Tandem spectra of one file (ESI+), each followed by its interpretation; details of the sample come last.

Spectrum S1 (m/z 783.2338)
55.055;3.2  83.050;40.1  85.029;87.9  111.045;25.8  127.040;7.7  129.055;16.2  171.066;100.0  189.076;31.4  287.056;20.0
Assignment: [M+H]+ of C35H42O20; a weak lead is CC(=O)OC1C(C)OC(Oc2cc(O)c3c(=O)c(OC4OC(COC5OC(C)C(O)C(O)C5O)C(O)C(O)C4O)c(-c4ccc(O)cc4)oc3c2)C(O)C1O or something close to it. (p = 0.52).
Peak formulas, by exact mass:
83.050: C5H7O+
85.029: C4H5O2+
111.045: C6H7O2+
127.040: C6H7O3+
129.055: C6H9O3+
171.066: C8H11O4+
189.076: C8H13O5+
287.056: C15H11O6+

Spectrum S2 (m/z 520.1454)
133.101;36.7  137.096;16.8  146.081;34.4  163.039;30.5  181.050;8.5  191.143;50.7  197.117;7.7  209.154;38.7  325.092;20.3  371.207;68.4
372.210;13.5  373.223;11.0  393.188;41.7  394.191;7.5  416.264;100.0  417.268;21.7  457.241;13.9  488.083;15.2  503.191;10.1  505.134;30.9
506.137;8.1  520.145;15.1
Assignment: Best ion formula, uncertain: C24H26NO12+. This scan alone may not settle the call. Some main peaks are unassigned, so the spectrum may be mixed.

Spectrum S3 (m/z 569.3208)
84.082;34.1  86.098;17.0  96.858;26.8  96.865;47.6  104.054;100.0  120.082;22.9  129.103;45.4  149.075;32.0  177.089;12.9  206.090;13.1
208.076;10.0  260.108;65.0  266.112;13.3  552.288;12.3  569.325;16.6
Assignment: Fragments with one fitting formula: 129.103 C6H13N2O+, 120.082 C8H10N+, 86.098 C5H12N+. Possible markers: 120.082 (phenylalanine immonium), 86.098 (leucine or isoleucine immonium).

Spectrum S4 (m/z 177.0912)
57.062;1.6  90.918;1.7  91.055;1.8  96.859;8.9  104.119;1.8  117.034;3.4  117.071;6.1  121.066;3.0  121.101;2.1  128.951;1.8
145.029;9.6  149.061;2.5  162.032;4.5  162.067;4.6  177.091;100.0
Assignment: Likely formula C11H12O2 ([M+H]+, ion C11H13O2+).

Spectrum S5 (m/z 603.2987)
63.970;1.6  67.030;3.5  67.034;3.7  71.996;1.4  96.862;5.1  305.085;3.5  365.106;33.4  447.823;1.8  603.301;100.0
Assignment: Best ion formula, uncertain: C27H48NaO13+. (p = 0.71).
Peak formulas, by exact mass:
305.085: C10H18NaO9+
365.106: C12H22NaO11+
603.301: precursor

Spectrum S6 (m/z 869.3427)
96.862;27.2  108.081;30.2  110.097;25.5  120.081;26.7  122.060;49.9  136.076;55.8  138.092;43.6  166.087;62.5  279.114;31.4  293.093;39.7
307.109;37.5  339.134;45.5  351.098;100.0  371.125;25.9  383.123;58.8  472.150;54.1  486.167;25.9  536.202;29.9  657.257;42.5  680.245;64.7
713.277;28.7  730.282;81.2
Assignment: Fragments with one fitting formula: 120.081 C8H10N+, 110.097 C7H12N+, 108.081 C7H10N+. Possible markers: 120.081 (phenylalanine immonium).

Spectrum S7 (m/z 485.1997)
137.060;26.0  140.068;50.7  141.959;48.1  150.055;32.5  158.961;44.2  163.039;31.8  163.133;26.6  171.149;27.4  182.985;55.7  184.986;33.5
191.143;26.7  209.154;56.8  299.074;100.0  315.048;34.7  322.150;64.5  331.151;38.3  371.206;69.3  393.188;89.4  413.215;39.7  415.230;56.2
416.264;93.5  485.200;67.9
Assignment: Fragments with one fitting formula: 163.133 C8H19O3+.

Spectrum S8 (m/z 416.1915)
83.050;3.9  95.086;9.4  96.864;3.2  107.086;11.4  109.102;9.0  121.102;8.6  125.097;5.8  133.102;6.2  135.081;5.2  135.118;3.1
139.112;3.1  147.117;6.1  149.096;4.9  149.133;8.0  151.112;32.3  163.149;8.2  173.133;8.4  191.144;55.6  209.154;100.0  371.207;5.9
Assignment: Candidate ion formulas, none certain: C19H30NO9+ (score 0.80, explains 94%). Top candidate: [M+NH4]+ of C19H26O9. Under C19H30NO9+: peaks explained: 209.154 C13H21O2+, 191.144 C13H19O+, 173.133 C13H17+, 163.149 C12H19+, 151.112 C10H15O+, 149.133 C11H17+, 149.096 C10H13O+, 147.117 C11H15+, 135.081 C9H11O+, 133.102 C10H13+, 125.097 C8H13O+, 121.102 C9H13+, 109.102 C8H13+, 107.086 C8H11+, 95.086 C7H11+.

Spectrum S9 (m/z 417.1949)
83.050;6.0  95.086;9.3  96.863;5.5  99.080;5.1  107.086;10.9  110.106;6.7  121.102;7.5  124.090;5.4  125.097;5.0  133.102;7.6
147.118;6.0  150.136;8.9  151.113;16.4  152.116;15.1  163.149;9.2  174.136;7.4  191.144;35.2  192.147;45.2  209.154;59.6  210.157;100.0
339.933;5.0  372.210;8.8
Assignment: Fragments with one fitting formula: 163.149 C12H19+, 151.113 C10H15O+, 147.118 C11H15+, 133.102 C10H13+, 125.097 C8H13O+, 121.102 C9H13+, 107.086 C8H11+, 95.086 C7H11+, 83.050 C5H7O+.

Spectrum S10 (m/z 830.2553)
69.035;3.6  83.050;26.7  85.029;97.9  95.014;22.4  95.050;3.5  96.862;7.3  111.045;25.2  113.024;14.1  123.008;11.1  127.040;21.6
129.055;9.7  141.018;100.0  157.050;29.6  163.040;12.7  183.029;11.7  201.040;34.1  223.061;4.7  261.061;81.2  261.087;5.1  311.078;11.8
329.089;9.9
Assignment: Likely formula C32H44O24 ([M+NH4]+, ion C32H48NO24+). (p = 0.80).
Peak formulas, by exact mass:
83.050: C5H7O+
85.029: C4H5O2+
95.014: C5H3O2+
111.045: C6H7O2+
113.024: C5H5O3+
127.040: C6H7O3+
129.055: C6H9O3+
141.018: C6H5O4+
157.050: C7H9O4+
163.040: C9H7O3+
183.029: C8H7O5+
201.040: C8H9O6+
223.061: C11H11O5+
261.061: C10H13O8+
311.078: C14H15O8+
329.089: C14H17O9+

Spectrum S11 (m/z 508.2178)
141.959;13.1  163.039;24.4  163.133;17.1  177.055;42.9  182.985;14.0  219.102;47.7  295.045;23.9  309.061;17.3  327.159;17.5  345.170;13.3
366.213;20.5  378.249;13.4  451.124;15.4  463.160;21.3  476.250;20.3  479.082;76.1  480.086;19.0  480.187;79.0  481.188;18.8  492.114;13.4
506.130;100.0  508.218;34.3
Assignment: Losses from the precursor: C2H4 to 480.187. Fragments with one fitting formula: 163.133 C8H19O3+.

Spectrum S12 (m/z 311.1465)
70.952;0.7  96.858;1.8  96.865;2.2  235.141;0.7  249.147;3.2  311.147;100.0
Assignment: Best ion formula, uncertain: C14H24NaO6+.

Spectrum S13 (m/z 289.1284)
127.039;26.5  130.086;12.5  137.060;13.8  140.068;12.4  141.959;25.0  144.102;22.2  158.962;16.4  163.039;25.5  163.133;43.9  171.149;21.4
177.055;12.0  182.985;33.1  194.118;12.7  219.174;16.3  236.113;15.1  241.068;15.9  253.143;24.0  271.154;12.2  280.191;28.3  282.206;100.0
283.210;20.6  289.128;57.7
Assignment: Composition C13H21O7+; not identified further. This scan alone may not settle the call. Some main peaks are unassigned, so the spectrum may be mixed.

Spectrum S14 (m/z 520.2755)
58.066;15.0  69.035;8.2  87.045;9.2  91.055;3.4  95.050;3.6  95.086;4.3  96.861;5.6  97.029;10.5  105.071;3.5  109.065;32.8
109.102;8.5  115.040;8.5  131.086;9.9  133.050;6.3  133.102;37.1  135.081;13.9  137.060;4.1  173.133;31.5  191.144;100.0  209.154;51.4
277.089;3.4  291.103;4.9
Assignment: [M+NH4]+ of C24H38O11; a weak lead is CC1=C(C=CC(C)OC2OC(CO)C(O)C(O)C2OC2OCC(O)(CO)C2O)C(C)(C)CC(=O)C1 or something close to it. (p = 0.56).
Chance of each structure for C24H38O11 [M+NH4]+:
CC1=C(C=CC(C)OC2OC(CO)C(O)C(O)C2OC2OCC(O)(CO)C2O)C(C)(C)CC(=O)C1, p=0.16
CC(=O)C=CC1=C(C)CC(OC2OC(COC3OCC(O)(CO)C3O)C(O)C(O)C2O)CC1(C)C, p=0.12
Eriojaposide A, CC1=CC(=O)CC(C)(C)C1C=CC(C)OC1OC(COC2OCC(O)C(O)C2O)C(O)C(O)C1O, p=0.03
none of these, p=0.69
Peak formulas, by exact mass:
69.035: C4H5O+
87.045: C4H7O2+
95.086: C7H11+
97.029: C5H5O2+
109.065: C7H9O+
109.102: C8H13+
115.040: C5H7O3+
131.086: C10H11+
133.050: C5H9O4+
133.102: C10H13+
135.081: C9H11O+
137.060: C8H9O2+
173.133: C13H17+
191.144: C13H19O+
209.154: C13H21O2+

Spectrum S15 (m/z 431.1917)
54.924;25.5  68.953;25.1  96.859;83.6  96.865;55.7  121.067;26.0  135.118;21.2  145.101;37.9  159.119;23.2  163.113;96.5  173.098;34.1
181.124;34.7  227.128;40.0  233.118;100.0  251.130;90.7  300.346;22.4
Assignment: Best ion formula, uncertain: C20H31O10+. (p = 0.79).
Peak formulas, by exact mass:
135.118: C10H15+
145.101: C11H13+
163.113: C11H15O+
173.098: C12H13O+
181.124: C11H17O2+
227.128: C12H19O4+
233.118: C14H17O3+
251.130: C14H19O4+
